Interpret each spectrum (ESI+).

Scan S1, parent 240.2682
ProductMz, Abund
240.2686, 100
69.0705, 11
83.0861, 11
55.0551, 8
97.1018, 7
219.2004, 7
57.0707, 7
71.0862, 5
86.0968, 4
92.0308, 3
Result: C16H34N+; most likely C16H33N as [M+H]+. No structure assigned. Estimated probability 0.88. tR 14.8 min.
Structure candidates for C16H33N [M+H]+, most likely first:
  2-decyl-6-methylpiperidine, CCCCCCCCCCC1CCCC(C)N1: 28%
  hexadec-7-en-1-amine, CCCCCCCCC=CCCCCCCN: 9%
  not listed: 63%
Peak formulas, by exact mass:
  m/z 55.0551 C4H7+
  m/z 57.0707 C4H9+
  m/z 69.0705 C5H9+
  m/z 71.0862 C5H11+
  m/z 83.0861 C6H11+
  m/z 86.0968 C5H12N+
  m/z 97.1018 C7H13+
  m/z 240.2686 C16H34N+ (precursor)

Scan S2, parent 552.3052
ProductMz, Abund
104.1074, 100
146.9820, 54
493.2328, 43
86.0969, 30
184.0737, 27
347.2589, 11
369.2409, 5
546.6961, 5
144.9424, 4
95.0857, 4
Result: A weak lead: LPC 19:4, C27H48NO7P, [M+Na]+. Another ion of the same compound would help confirm this. Estimated probability 0.77. tR 14.9 min.
Peak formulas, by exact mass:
  m/z 86.0969 C5H12N+
  m/z 95.0857 C7H11+
  m/z 104.1074 C5H14NO+
  m/z 146.9820 C2H5NaO4P+
  m/z 347.2589 C22H35O3+
  m/z 493.2328 C24H39NaO7P+

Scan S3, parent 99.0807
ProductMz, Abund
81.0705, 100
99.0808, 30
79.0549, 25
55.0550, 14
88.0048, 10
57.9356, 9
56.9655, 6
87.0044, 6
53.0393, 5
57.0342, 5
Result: C6H11O+; most likely C6H10O as [M+H]+. No structure assigned. Estimated probability 0.79. tR 14.9 min.
Structure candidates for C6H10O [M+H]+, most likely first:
  Cyclohexanone, O=C1CCCCC1: 10%
  not listed: 90%
Peak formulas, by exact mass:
  m/z 53.0393 C4H5+
  m/z 55.0550 C4H7+
  m/z 57.0342 C3H5O+
  m/z 81.0705 C6H9+
  m/z 99.0808 C6H11O+ (precursor)

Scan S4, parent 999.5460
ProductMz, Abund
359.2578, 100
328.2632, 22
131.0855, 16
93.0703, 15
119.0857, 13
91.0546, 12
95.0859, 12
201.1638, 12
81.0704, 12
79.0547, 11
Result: Tentative composition C50H85N2O14P2+. Another ion of the same compound would help confirm this. Estimated probability 0.77. tR 14.9 min.
Peak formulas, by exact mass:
  m/z 79.0547 C6H7+
  m/z 81.0704 C6H9+
  m/z 91.0546 C7H7+
  m/z 93.0703 C7H9+
  m/z 95.0859 C7H11+
  m/z 119.0857 C9H11+
  m/z 131.0855 C10H11+
  m/z 201.1638 C15H21+

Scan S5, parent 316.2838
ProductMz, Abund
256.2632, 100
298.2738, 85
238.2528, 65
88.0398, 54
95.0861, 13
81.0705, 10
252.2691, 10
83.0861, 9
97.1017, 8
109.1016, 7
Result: Composition C18H38NO3+; not identified further. tR 14.9 min.

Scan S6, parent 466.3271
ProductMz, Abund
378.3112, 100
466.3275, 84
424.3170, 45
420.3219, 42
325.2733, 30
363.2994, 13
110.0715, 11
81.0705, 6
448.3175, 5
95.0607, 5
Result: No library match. No confident formula. Small ions: 110.0715 C5H8N3+, 95.0607 C5H7N2+, 81.0705 C6H9+. tR 14.9 min.

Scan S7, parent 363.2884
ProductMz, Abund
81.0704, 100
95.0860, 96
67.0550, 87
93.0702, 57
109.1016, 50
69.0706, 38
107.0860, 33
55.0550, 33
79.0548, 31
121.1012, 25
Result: C23H39O3+; most likely C23H40O4 as [M+H-H2O]+. No structure assigned. Estimated probability 0.76. tR 14.9 min.
Peak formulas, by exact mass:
  m/z 55.0550 C4H7+
  m/z 67.0550 C5H7+
  m/z 69.0706 C5H9+
  m/z 79.0548 C6H7+
  m/z 81.0704 C6H9+
  m/z 93.0702 C7H9+
  m/z 95.0860 C7H11+
  m/z 107.0860 C8H11+
  m/z 109.1016 C8H13+
  m/z 121.1012 C9H13+

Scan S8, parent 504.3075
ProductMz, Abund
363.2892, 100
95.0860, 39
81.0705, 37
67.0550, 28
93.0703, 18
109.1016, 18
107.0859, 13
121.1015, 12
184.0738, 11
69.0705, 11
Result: Composition C25H47NO7P+; not identified further. Estimated probability 1.00. tR 14.9 min.
Peak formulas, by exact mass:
  m/z 67.0550 C5H7+
  m/z 69.0705 C5H9+
  m/z 81.0705 C6H9+
  m/z 93.0703 C7H9+
  m/z 95.0860 C7H11+
  m/z 107.0859 C8H11+
  m/z 109.1016 C8H13+
  m/z 121.1015 C9H13+
  m/z 184.0738 C5H15NO4P+

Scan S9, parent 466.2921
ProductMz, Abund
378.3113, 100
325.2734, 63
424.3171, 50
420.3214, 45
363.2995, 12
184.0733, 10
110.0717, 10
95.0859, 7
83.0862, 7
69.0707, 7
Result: Tentative composition C22H45NO7P+. tR 14.9 min.

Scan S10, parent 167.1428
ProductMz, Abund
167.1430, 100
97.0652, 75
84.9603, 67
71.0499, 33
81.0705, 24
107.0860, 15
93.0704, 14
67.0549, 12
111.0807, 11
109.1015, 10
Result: C11H19O+; most likely C11H18O as [M+H]+. No structure assigned. Estimated probability 0.76. tR 15.0 min.
Structure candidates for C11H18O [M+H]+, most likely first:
  undeca-3,5-dien-2-one, CCCCCC=CC=CC(C)=O: 13%
  undeca-1,3,5-trien-1-ol, CCCCCC=CC=CC=CO: 7%
  not listed: 80%
Peak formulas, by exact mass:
  m/z 67.0549 C5H7+
  m/z 71.0499 C4H7O+
  m/z 81.0705 C6H9+
  m/z 93.0704 C7H9+
  m/z 97.0652 C6H9O+
  m/z 107.0860 C8H11+
  m/z 109.1015 C8H13+
  m/z 111.0807 C7H11O+
  m/z 167.1430 C11H19O+ (precursor)

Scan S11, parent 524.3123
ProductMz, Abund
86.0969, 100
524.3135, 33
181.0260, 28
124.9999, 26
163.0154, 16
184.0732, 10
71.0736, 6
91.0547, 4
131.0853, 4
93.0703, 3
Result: Tentative composition C28H47NO6P+. Estimated probability 0.61. tR 15.0 min.
Structure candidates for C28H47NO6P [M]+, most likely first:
  CCC=CCC=CCC=CCC=CCC=CCCCC(=O)OC=CCOP(=O)(O)OCC[N+](C)(C)C: 24%
  not listed: 76%
Peak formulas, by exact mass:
  m/z 86.0969 C5H12N+
  m/z 91.0547 C7H7+
  m/z 124.9999 C2H6O4P+
  m/z 163.0154 C5H8O4P+
  m/z 181.0260 C5H10O5P+
  m/z 184.0732 C5H15NO4P+
  m/z 524.3135 C28H47NO6P+ (precursor)

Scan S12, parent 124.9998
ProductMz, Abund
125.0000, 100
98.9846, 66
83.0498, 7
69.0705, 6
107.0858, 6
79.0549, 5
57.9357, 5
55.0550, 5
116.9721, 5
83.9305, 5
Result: Likely inorganic or metal-containing ion. This scan alone may not settle the call. Estimated probability 0.77. tR 15.0 min.

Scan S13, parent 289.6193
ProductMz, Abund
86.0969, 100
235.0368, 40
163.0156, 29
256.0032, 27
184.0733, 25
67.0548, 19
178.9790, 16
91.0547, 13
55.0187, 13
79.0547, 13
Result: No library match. No confident formula. Small ions: 86.0969 C5H12N+, 79.0547 C6H7+, 67.0548 C5H7+. tR 15.0 min.

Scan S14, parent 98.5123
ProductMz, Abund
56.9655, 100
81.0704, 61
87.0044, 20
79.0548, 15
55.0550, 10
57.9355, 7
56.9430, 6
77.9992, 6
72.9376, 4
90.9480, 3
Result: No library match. No confident formula. tR 15.0 min.

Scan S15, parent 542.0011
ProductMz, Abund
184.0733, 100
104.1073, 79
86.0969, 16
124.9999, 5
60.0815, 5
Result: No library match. No confident formula. Small ions: 104.1073 C5H14NO+, 86.0969 C5H12N+. Often a marker: 104.1073 (choline); isomers are possible. tR 15.0 min.

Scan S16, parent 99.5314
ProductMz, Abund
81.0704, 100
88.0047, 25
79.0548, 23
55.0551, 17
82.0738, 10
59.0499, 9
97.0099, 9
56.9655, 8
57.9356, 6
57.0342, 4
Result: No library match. No confident formula. tR 15.0 min.

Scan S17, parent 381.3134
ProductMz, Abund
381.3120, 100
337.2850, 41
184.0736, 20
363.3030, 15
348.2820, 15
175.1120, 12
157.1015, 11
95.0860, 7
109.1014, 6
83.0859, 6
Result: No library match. No confident formula. Small ions: 157.1015 C12H13+, 109.1014 C8H13+, 95.0860 C7H11+, 83.0859 C6H11+. tR 15.0 min.

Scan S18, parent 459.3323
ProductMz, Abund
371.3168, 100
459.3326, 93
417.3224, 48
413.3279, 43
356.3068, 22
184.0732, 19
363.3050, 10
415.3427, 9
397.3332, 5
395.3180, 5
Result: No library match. Candidate ion formulas, none certain: C25H47O7+ 0.66; C26H43N4O3+ 0.34. Top candidate: [M+H]+ of C25H46O7. Assuming C25H47O7+: peaks explained: 417.3224 C23H45O6+, 415.3427 C24H47O5+, 413.3279 C24H45O5+, 397.3332 C24H45O4+, 395.3180 C24H43O4+, 371.3168 C22H43O4+. Losses from the precursor: CH2O2 to 413.3279. tR 15.1 min.

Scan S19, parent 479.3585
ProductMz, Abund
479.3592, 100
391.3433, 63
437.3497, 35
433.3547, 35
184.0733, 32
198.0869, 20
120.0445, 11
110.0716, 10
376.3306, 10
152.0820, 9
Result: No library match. Candidate ion formulas, none certain: C26H47N4O4+ 0.53. Top candidate: [M+H]+ of C26H46N4O4. Assuming C26H47N4O4+: fragment formulas: 437.3497 C24H45N4O3+, 433.3547 C25H45N4O2+, 391.3433 C23H43N4O+, 152.0820 C7H10N3O+, 120.0445 C7H6NO+, 110.0716 C5H8N3+. Losses from the precursor: C2H2O to 437.3497, CH2O2 to 433.3547. tR 15.1 min.

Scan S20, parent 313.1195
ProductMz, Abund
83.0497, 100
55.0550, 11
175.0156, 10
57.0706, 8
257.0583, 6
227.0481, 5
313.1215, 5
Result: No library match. Candidate ion formulas, none certain: C15H22O5P+ 0.63; C20H18NaO2+ 0.17. Top candidate: [M+H]+ of C15H21O5P. Assuming C15H22O5P+: fragment formulas: 257.0583 C11H14O5P+, 227.0481 C10H12O4P+, 175.0156 C6H8O4P+, 83.0497 C5H7O+, 57.0706 C4H9+, 55.0550 C4H7+. tR 15.2 min.

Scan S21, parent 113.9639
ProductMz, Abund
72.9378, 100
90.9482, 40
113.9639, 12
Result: Probably not a sample metabolite as such: iron adduct ion, FeC2H4NO+. Estimated probability 0.97. tR 15.2 min.

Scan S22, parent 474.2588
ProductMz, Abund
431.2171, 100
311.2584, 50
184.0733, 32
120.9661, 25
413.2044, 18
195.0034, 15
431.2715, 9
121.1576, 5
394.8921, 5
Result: A weak lead: LPE 16:1, C21H42NO7P, [M+Na]+. Estimated probability 0.50. tR 15.2 min.
Peak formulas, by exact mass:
  m/z 195.0034 C3H9NaO6P+
  m/z 311.2584 C19H35O3+
  m/z 431.2171 C19H37NaO7P+

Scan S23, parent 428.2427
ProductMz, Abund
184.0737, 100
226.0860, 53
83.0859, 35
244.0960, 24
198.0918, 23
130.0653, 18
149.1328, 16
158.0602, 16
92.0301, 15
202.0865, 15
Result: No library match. No confident formula. Small ions: 158.0602 C10H8NO+, 149.1328 C11H17+, 130.0653 C9H8N+, 83.0859 C6H11+. Often a marker: 130.0653 (indole methylene); isomers are possible. tR 15.2 min.

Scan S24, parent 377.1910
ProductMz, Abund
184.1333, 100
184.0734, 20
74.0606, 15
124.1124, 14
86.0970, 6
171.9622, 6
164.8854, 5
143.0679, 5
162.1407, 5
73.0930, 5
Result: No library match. Candidate ion formulas, none certain: C16H29N2O8+ 0.42. Small ions: 124.1124 C8H14N+, 86.0970 C5H12N+, 74.0606 C3H8NO+. tR 15.2 min.

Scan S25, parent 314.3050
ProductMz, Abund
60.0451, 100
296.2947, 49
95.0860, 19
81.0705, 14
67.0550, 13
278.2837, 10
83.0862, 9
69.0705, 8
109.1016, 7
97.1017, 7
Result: C19H40NO2+; most likely C19H39NO2 as [M+H]+. No structure assigned. Likely class: Organooxygen compounds. Estimated probability 0.85. tR 15.2 min.
Peak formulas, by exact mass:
  m/z 60.0451 C2H6NO+
  m/z 67.0550 C5H7+
  m/z 69.0705 C5H9+
  m/z 81.0705 C6H9+
  m/z 83.0862 C6H11+
  m/z 95.0860 C7H11+
  m/z 97.1017 C7H13+
  m/z 109.1016 C8H13+

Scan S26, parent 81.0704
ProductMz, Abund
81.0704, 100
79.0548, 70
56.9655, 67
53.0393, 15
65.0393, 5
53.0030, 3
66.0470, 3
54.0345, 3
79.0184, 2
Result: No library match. No confident formula. Losses from the precursor: C2H4 to 53.0393. Small ions: 79.0548 C6H7+, 65.0393 C5H5+. tR 15.3 min.

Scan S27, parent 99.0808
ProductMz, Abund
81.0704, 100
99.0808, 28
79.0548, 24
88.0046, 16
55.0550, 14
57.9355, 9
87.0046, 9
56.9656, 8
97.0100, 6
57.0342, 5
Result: C6H11O+; most likely C6H10O as [M+H]+. No structure assigned. Estimated probability 0.79. tR 15.3 min.
Structure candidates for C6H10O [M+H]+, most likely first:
  Cyclohexanone, O=C1CCCCC1: 10%
  not listed: 90%
Peak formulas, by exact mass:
  m/z 55.0550 C4H7+
  m/z 57.0342 C3H5O+
  m/z 81.0704 C6H9+
  m/z 99.0808 C6H11O+ (precursor)

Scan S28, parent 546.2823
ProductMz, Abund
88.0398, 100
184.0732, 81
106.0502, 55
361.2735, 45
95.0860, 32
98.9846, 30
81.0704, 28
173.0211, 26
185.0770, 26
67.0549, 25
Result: A weak lead: LPS 20:4, C26H44NO9P, [M+H]+. Estimated probability 0.61. tR 15.3 min.
Peak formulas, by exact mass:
  m/z 67.0549 C5H7+
  m/z 81.0704 C6H9+
  m/z 88.0398 C3H6NO2+
  m/z 95.0860 C7H11+
  m/z 98.9846 H4O4P+
  m/z 106.0502 C3H8NO3+
  m/z 173.0211 C3H10O6P+
  m/z 184.0732 C5H15NO4P+

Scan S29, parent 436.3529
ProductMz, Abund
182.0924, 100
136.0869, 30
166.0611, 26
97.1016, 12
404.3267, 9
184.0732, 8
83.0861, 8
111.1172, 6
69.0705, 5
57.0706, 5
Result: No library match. Candidate ion formulas, none certain: C25H46N3O3+ 0.73. Top candidate: [M+H]+ of C25H45N3O3. Assuming C25H46N3O3+: fragment formulas: 184.0732 C7H10N3O3+, 182.0924 C8H12N3O2+, 166.0611 C7H8N3O2+, 136.0869 C7H10N3+, 111.1172 C8H15+, 97.1016 C7H13+, 83.0861 C6H11+, 69.0705 C5H9+, 57.0706 C4H9+. tR 15.3 min.

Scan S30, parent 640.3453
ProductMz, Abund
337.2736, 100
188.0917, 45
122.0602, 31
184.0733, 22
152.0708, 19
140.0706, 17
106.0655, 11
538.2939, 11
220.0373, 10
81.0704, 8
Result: C29H55NO12P+; most likely C29H54NO12P as [M+H]+. No structure assigned. Estimated probability 0.91. tR 15.3 min.
Structure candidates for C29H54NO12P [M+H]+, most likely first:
  CCCCCC=CCC=CCCCCCCCC(=O)OCC(O)COP(=O)(O)OCCNCC1(O)OCC(O)C(O)C1O: 39%
  CCCCCC=CCC=CCCCCCCCC(=O)OC(CO)COP(=O)(O)OCCNCC1(O)OCC(O)C(O)C1O: 27%
  Hexosyl LPE 18:2, CCCCCC=CCC=CCCCCCCCC(=O)OC(CO)COP(=O)(O)OCCNC1OC(CO)C(O)C(O)C1O: 6%
  not listed: 28%
Peak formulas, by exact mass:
  m/z 81.0704 C6H9+
  m/z 106.0655 C7H8N+
  m/z 122.0602 C7H8NO+
  m/z 140.0706 C7H10NO2+
  m/z 152.0708 C8H10NO2+
  m/z 184.0733 C5H15NO4P+
  m/z 188.0917 C8H14NO4+
  m/z 220.0373 C7H11NO5P+
  m/z 538.2939 C28H45NO7P+

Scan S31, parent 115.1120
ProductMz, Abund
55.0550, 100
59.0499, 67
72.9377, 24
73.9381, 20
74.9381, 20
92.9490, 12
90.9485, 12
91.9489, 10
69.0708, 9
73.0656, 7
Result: C7H15O+; most likely C7H14O as [M+H]+. No structure assigned. Estimated probability 0.85. tR 15.3 min.
Structure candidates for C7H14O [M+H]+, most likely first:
  5-Methyl-2-hexanone, CC(=O)CCC(C)C: 20%
  Heptanal, CCCCCCC=O: 9%
  4-methyl-2-hexanone, CCC(C)CC(C)=O: 6%
  3-Heptanone, CCCCC(=O)CC: 5%
  5-Methylhexan-3-one, CCC(=O)CC(C)C: 3%
  not listed: 57%
Peak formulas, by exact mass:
  m/z 55.0550 C4H7+
  m/z 59.0499 C3H7O+
  m/z 69.0708 C5H9+
  m/z 73.0656 C4H9O+

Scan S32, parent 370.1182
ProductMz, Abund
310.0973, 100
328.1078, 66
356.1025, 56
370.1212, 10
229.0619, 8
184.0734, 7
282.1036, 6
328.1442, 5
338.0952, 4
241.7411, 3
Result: Tentative composition C22H16N3O3+. tR 15.4 min.

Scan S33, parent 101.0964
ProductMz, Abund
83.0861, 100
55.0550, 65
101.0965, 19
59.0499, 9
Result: C6H13O+; most likely C6H12O as [M+H]+. No structure assigned. Estimated probability 0.74. tR 15.4 min.
Peak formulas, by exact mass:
  m/z 55.0550 C4H7+
  m/z 59.0499 C3H7O+
  m/z 83.0861 C6H11+
  m/z 101.0965 C6H13O+ (precursor)

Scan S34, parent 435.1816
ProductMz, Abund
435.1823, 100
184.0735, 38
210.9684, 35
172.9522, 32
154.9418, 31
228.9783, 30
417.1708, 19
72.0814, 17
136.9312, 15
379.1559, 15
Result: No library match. No confident formula. Small ions: 72.0814 C4H10N+. tR 15.4 min.

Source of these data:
Sample origin: Caenorhabditis elegans
MS platform: Q Exactive HF
Study design: Comparative metabolomics of C. elegans mutants lacking lysosome-related organelles (glo-1) or carboxylesterases (cest genes) against wild type, to find which modular ascarosides and glucosides depend on them. Worm body (endo) and spent medium (exo) extracts were analysed.
Preparation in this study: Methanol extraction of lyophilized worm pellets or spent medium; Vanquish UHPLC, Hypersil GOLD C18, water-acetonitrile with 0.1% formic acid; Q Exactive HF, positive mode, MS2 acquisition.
Run details: material: worm body (endo-metabolome); method: MS2 acquisition: top5; genotype: wild type (N2)
Title: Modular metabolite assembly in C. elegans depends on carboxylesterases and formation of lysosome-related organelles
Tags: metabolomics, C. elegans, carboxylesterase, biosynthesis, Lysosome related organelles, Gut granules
